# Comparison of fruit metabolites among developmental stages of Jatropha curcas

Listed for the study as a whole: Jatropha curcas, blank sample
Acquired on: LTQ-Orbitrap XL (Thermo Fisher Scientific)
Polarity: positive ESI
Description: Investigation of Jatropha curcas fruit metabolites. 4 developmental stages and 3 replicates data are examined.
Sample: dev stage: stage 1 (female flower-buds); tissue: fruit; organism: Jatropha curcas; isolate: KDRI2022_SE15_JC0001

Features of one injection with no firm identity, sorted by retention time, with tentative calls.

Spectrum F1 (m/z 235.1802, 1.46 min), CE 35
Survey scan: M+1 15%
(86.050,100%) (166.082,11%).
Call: Ion formula probably C14H23N2O+. This scan alone may not settle the call. Some main peaks are unassigned, so the spectrum may be mixed.

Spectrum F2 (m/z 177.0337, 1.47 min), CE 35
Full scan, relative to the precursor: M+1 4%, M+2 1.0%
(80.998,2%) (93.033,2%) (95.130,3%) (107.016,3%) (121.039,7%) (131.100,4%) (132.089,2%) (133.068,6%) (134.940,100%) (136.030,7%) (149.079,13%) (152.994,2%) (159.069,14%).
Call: Reads as inorganic or metal-containing ion. This scan alone may not settle the call. Confidence 0.78.

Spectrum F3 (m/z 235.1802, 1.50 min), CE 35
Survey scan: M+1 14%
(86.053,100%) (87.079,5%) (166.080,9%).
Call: Ion formula probably C14H23N2O+. This scan alone may not settle the call. Some main peaks are unassigned, so the spectrum may be mixed.

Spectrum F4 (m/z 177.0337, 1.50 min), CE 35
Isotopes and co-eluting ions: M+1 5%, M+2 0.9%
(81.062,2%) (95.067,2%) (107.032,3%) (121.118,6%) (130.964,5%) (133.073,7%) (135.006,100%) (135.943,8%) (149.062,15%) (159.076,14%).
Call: Reads as inorganic or metal-containing ion. This scan alone may not settle the call. Confidence 0.78.

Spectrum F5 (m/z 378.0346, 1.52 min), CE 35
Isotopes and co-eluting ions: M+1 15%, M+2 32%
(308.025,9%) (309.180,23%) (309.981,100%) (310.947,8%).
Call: Reads as inorganic or metal-containing ion. Confidence 0.80.

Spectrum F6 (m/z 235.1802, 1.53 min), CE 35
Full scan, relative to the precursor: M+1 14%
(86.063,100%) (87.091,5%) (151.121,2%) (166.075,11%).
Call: Ion formula probably C14H23N2O+. This scan alone may not settle the call. Some main peaks are unassigned, so the spectrum may be mixed.

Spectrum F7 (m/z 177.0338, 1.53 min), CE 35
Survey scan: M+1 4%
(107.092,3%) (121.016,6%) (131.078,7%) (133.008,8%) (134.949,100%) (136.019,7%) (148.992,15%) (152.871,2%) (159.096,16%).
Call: Reads as inorganic or metal-containing ion. This scan alone may not settle the call. Confidence 0.78.

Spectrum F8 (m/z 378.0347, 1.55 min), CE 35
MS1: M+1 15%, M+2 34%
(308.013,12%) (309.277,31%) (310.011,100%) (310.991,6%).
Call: Reads as inorganic or metal-containing ion. This scan alone may not settle the call. Confidence 0.78.

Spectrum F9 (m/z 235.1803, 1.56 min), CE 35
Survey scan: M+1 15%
(86.061,100%)[C4H8NO+] (87.068,6%) (166.100,10%).
Call: Ion formula probably C14H23N2O+. This scan alone may not settle the call. Confidence 0.86.

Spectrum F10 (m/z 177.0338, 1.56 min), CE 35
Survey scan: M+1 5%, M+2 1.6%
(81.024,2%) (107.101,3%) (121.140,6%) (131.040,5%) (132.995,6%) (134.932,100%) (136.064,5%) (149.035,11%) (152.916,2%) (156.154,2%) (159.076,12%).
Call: Reads as inorganic or metal-containing ion. This scan alone may not settle the call. Confidence 0.78.

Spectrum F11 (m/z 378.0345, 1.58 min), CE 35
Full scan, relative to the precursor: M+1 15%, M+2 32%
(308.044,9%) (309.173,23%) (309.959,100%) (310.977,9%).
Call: Reads as inorganic or metal-containing ion. This scan alone may not settle the call. Confidence 0.78.

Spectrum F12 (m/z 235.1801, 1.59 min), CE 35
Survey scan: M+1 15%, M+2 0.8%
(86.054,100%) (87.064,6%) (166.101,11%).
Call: Ion formula probably C14H23N2O+. Some main peaks are unassigned, so the spectrum may be mixed.

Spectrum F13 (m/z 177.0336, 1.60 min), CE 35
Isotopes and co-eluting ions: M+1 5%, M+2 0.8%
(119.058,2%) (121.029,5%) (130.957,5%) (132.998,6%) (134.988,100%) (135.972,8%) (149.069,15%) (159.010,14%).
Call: Reads as inorganic or metal-containing ion. This scan alone may not settle the call. Confidence 0.78.

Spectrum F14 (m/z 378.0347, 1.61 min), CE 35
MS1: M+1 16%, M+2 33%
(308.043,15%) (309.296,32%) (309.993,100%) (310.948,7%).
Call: Reads as inorganic or metal-containing ion. This scan alone may not settle the call. Confidence 0.78.

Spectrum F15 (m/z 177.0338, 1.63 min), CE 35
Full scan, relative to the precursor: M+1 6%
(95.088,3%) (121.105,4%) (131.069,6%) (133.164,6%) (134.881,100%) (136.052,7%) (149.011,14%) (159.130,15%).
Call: Reads as inorganic or metal-containing ion. This scan alone may not settle the call. Confidence 0.78.

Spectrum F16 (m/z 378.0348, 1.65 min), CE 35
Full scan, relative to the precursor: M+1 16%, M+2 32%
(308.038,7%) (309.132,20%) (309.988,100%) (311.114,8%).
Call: Reads as inorganic or metal-containing ion. This scan alone may not settle the call. Confidence 0.78.

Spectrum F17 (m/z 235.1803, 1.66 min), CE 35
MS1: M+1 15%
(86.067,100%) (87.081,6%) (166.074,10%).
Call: Ion formula probably C14H23N2O+. This scan alone may not settle the call. Some main peaks are unassigned, so the spectrum may be mixed.

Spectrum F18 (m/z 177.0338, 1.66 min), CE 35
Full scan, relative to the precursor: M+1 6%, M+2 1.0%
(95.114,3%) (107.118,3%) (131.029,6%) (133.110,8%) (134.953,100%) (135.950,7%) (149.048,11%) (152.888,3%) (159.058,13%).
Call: Reads as inorganic or metal-containing ion. This scan alone may not settle the call. Confidence 0.78.

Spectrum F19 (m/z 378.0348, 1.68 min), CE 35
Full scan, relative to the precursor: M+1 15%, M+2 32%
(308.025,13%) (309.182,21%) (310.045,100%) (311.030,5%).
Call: Reads as inorganic or metal-containing ion. This scan alone may not settle the call. Confidence 0.78.

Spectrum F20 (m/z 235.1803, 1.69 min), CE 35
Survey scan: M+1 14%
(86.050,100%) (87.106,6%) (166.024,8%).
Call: Ion formula probably C14H23N2O+. This scan alone may not settle the call. Some main peaks are unassigned, so the spectrum may be mixed.

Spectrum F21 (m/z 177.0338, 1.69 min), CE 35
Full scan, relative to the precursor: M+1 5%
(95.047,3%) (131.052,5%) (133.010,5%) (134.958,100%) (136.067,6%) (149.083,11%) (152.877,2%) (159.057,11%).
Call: Reads as inorganic or metal-containing ion. This scan alone may not settle the call. Confidence 0.78.

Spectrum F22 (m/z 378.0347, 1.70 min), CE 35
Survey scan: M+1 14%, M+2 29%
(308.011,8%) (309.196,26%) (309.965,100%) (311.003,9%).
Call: Reads as inorganic or metal-containing ion. This scan alone may not settle the call. Confidence 0.78.

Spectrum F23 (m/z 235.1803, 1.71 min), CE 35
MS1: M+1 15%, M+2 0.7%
(86.059,100%)[C4H8NO+] (87.053,6%) (166.046,11%).
Call: Ion formula probably C14H23N2O+. This scan alone may not settle the call. Confidence 0.86.

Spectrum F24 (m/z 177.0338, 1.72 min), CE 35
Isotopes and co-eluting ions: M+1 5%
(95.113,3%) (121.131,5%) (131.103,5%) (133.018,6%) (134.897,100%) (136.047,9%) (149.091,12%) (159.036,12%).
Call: Reads as inorganic or metal-containing ion. This scan alone may not settle the call. Confidence 0.78.

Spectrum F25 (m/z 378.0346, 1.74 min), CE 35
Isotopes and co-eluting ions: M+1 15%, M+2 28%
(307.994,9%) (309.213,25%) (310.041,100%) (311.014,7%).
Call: Reads as inorganic or metal-containing ion. This scan alone may not settle the call. Confidence 0.78.

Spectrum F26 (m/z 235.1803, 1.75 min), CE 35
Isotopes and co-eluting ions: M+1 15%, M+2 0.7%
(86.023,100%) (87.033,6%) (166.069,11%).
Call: Ion formula probably C14H23N2O+. This scan alone may not settle the call. Some main peaks are unassigned, so the spectrum may be mixed.

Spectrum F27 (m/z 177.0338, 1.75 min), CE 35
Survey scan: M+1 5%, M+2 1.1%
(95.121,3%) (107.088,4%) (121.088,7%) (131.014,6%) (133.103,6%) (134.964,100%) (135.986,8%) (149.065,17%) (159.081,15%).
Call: Reads as inorganic or metal-containing ion. This scan alone may not settle the call. Confidence 0.78.

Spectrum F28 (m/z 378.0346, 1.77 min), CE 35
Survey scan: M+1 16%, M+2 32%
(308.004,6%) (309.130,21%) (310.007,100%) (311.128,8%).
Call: Reads as inorganic or metal-containing ion. This scan alone may not settle the call. Confidence 0.78.

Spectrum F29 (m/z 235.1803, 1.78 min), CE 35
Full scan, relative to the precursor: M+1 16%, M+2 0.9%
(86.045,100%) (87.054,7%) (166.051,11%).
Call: Ion formula probably C14H23N2O+. This scan alone may not settle the call. Some main peaks are unassigned, so the spectrum may be mixed.
